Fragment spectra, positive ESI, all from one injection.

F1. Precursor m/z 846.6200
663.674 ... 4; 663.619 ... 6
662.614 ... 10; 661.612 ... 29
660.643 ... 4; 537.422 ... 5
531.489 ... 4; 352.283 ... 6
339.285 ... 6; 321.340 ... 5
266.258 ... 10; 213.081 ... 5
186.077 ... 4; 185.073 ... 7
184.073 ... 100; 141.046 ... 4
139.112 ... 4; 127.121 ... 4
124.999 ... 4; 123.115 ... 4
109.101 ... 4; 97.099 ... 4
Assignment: C46H89NO10P+; most likely C46H88NO10P as [M+H]+. No structure assigned. (p = 0.98). Elutes at 661 s.
Peaks: 109.101 C8H13+ | 123.115 C9H15+ | 124.999 C2H6O4P+ | 184.073 C5H15NO4P+ | 352.283 C21H38NO3+ | 531.489 C32H68O3P+ | 661.612 C43H81O4+ loss of C3H8NO6P

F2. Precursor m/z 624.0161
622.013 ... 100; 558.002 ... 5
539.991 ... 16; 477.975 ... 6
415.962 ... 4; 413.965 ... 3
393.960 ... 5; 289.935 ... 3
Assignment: Reads as inorganic or metal-containing ion. (p = 0.80). Elutes at 792 s.

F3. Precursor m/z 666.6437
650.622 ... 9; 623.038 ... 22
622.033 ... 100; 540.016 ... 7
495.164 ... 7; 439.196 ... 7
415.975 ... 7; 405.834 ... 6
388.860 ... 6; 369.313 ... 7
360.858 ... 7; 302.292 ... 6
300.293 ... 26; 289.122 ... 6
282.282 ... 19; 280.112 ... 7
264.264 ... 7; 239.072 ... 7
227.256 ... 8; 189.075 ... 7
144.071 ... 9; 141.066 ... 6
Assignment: Ion formula probably C42H84NO4+. A better scan would help confirm this. Some main peaks are unassigned, so the spectrum may be mixed. Elutes at 658 s.

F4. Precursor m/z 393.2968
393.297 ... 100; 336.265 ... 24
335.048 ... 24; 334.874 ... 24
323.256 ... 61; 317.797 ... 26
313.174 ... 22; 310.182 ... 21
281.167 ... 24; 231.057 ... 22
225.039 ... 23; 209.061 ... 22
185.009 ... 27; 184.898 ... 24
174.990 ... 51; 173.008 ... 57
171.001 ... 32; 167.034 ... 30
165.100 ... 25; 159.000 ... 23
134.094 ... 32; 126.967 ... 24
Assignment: Ion formula probably C22H42NaO4+. This spectrum alone may not be enough to confirm it. Some main peaks are unassigned, so the spectrum may be mixed. Elutes at 667 s.

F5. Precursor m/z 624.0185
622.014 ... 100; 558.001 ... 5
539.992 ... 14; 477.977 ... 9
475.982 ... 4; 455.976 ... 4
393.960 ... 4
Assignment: Reads as inorganic or metal-containing ion. (p = 0.80). Elutes at 760 s.

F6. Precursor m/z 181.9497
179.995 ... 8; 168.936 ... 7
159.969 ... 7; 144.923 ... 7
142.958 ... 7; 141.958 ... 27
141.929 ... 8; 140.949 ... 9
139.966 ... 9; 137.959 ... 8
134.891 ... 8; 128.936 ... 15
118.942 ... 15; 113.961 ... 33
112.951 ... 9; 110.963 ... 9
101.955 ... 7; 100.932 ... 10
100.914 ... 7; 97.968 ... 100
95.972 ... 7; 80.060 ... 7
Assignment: Reads as inorganic or metal-containing ion. (p = 0.80). Elutes at 998 s.

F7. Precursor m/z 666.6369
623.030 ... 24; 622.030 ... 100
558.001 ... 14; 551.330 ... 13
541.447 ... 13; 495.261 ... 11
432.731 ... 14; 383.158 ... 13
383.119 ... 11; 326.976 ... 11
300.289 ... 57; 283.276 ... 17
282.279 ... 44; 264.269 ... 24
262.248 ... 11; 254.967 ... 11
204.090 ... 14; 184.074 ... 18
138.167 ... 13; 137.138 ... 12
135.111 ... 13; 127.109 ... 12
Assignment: Ion formula probably C42H84NO4+. Some main peaks are unassigned, so the spectrum may be mixed. Elutes at 695 s.

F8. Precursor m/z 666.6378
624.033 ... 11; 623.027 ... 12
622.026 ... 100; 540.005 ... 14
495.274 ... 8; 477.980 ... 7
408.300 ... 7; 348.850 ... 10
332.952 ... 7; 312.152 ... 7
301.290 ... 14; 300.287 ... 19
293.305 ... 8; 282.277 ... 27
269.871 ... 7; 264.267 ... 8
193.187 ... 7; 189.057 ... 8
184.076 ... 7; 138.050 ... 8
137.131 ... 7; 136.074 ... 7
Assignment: Ion formula probably C42H84NO4+. Some main peaks are unassigned, so the spectrum may be mixed. Elutes at 661 s.

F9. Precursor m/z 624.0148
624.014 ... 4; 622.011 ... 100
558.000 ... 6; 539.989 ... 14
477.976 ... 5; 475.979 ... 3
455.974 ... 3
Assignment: Reads as inorganic or metal-containing ion. (p = 0.80). Elutes at 794 s.

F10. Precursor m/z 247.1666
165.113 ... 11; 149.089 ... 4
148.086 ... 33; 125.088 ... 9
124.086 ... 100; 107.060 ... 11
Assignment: Ion formula probably C12H19N6+. (p = 0.74). Elutes at 976 s.
Peaks: 107.060 C6H7N2+ loss of C6H12N4 | 124.086 C6H10N3+ loss of C6H9N3 | 148.086 C8H10N3+ loss of C4H9N3 | 165.113 C8H13N4+ loss of C4H6N2

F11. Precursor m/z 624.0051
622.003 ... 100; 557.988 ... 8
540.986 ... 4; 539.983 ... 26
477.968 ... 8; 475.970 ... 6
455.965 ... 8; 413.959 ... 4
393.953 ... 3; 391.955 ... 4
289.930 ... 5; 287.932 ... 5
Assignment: Reads as inorganic or metal-containing ion. (p = 0.80). Elutes at 826 s.

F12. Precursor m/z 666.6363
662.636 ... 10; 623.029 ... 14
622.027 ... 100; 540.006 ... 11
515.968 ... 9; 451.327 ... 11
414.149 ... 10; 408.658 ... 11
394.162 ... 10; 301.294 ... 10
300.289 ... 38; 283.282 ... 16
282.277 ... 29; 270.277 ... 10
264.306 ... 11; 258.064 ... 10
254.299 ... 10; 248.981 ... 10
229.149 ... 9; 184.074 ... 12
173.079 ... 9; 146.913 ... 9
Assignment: Ion formula probably C42H84NO4+. Some main peaks are unassigned, so the spectrum may be mixed. Elutes at 653 s.

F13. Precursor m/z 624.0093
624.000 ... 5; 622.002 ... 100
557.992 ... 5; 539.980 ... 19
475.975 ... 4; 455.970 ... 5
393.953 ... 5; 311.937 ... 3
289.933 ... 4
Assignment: Reads as inorganic or metal-containing ion. A better scan would help confirm this. (p = 0.78). Elutes at 840 s.

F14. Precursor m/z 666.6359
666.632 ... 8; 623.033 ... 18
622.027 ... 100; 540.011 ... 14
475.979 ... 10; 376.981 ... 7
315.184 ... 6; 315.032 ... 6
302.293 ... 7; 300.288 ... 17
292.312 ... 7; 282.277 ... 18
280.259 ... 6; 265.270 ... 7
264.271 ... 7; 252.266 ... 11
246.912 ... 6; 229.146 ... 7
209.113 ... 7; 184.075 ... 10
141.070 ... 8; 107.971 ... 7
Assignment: Ion formula probably C42H84NO4+. A better scan would help confirm this. Some main peaks are unassigned, so the spectrum may be mixed. Elutes at 662 s.

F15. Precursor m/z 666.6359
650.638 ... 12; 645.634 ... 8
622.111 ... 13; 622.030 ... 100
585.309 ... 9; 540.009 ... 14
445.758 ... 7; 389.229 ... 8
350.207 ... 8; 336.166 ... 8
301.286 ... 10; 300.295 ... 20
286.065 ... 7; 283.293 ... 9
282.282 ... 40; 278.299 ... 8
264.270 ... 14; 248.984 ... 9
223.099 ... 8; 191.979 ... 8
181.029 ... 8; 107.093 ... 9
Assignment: Ion formula probably C42H84NO4+. Some main peaks are unassigned, so the spectrum may be mixed. Elutes at 654 s.

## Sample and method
Mass spectrometer: maXis
This injection: run type: blank; method: organic extract, maXis
Title: Human dataset
